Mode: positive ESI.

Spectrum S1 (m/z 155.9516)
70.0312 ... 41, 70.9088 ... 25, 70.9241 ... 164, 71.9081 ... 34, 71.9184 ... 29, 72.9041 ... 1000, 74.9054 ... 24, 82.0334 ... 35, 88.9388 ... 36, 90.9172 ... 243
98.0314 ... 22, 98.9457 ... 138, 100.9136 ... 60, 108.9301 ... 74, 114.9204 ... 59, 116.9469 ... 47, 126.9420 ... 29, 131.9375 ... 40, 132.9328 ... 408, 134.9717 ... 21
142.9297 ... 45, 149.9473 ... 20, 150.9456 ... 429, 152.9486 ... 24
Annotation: Reads as inorganic or metal-containing ion. Observed at 567 s.

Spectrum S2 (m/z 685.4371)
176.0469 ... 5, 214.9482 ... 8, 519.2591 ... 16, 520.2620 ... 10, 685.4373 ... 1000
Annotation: Ion formula probably C42H63NaO4P+. This ion alone may not settle the call. Observed at 436 s.

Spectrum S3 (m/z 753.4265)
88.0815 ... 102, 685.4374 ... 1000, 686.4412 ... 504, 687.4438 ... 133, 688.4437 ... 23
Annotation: Ranked ion formulas (unconfirmed): C40H67O9P2+, score 0.12. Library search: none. Observed at 499 s.

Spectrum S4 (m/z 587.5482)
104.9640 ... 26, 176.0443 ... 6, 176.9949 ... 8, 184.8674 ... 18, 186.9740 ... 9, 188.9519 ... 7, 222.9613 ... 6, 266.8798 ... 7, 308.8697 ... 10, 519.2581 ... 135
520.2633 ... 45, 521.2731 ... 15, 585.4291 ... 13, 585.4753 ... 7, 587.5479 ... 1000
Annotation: Reads as inorganic or metal-containing ion. A better scan would help confirm this. Observed at 424 s.

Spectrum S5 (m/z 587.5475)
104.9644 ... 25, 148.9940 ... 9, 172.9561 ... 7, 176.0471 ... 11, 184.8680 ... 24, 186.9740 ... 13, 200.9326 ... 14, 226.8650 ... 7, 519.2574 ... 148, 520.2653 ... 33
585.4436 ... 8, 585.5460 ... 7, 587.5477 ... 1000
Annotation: Reads as inorganic or metal-containing ion. A better scan would help confirm this. Observed at 422 s.

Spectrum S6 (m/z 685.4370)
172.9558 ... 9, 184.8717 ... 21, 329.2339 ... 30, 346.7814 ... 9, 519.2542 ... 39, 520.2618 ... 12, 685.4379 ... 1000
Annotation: Ion formula probably C42H63NaO4P+. This ion alone may not settle the call. Observed at 395 s.

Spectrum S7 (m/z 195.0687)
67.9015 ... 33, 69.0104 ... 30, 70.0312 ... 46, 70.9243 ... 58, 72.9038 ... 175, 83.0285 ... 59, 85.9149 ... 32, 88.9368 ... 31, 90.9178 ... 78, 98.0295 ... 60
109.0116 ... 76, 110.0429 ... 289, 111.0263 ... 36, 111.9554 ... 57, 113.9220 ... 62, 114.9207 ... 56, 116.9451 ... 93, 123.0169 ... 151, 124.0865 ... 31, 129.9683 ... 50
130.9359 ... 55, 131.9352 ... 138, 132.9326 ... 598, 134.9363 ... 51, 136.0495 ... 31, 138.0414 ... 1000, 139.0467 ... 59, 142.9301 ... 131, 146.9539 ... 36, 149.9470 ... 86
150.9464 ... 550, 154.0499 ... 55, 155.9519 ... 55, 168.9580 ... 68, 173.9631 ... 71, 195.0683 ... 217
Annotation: Reads as inorganic or metal-containing ion. A better scan would help confirm this. Observed at 566 s.

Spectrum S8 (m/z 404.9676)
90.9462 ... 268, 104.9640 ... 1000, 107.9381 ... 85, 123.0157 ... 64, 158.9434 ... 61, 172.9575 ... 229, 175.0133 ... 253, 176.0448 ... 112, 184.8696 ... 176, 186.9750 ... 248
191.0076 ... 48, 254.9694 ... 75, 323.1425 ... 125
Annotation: Reads as inorganic or metal-containing ion. Observed at 465 s.

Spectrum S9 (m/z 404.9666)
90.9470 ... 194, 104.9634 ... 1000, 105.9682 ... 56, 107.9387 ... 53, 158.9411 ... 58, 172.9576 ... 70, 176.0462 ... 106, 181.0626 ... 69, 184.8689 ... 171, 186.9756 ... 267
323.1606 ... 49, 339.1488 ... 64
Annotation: Reads as inorganic or metal-containing ion. Observed at 452 s.

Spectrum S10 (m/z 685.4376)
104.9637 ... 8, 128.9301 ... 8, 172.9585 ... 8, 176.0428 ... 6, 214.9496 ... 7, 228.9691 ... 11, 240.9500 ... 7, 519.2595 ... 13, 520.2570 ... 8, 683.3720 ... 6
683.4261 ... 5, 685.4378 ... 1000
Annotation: Ion formula probably C42H63NaO4P+. This ion alone may not settle the call. Observed at 434 s.

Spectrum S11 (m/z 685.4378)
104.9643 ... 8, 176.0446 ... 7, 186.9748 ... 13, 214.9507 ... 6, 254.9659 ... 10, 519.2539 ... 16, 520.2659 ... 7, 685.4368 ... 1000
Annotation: Ion formula probably C42H63NaO4P+. This ion alone may not settle the call. Observed at 438 s.

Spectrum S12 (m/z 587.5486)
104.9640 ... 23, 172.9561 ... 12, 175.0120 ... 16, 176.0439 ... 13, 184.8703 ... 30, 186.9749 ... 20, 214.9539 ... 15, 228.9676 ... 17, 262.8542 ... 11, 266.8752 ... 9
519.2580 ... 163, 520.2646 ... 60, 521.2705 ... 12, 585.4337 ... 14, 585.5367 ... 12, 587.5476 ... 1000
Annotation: Reads as inorganic or metal-containing ion. A better scan would help confirm this. Observed at 421 s.

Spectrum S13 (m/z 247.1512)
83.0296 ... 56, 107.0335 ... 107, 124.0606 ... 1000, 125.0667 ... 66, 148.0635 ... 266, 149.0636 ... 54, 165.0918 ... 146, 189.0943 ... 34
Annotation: Formula: undetermined. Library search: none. Observed at 411 s.

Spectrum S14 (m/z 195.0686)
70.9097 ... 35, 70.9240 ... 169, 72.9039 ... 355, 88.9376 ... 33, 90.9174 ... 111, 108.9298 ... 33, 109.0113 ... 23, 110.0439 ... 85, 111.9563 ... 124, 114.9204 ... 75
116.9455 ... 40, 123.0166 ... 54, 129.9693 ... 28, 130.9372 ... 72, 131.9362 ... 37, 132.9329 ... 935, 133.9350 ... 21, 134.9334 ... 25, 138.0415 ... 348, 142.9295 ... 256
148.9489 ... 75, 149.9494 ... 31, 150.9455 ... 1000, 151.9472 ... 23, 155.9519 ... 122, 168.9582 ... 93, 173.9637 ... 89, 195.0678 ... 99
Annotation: Reads as inorganic or metal-containing ion. Observed at 568 s.

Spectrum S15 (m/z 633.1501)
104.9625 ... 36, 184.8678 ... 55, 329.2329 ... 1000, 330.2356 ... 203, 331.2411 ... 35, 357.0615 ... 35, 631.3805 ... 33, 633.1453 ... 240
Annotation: Ranked ion formulas (unconfirmed): C26H33O16S+, score 0.08. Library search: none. Observed at 394 s.

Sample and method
Source: Paenibacillus
Mass spectrometer: impact HD
Study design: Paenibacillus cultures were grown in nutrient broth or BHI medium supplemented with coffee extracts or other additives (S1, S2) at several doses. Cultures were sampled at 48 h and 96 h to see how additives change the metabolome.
Medium: Nutrient Broth
Material: bacterial culture extract
Time: 48 h
Treatment: coffee extract
Dataset: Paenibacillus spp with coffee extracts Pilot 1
Keywords: Paenibacillus, Coffee
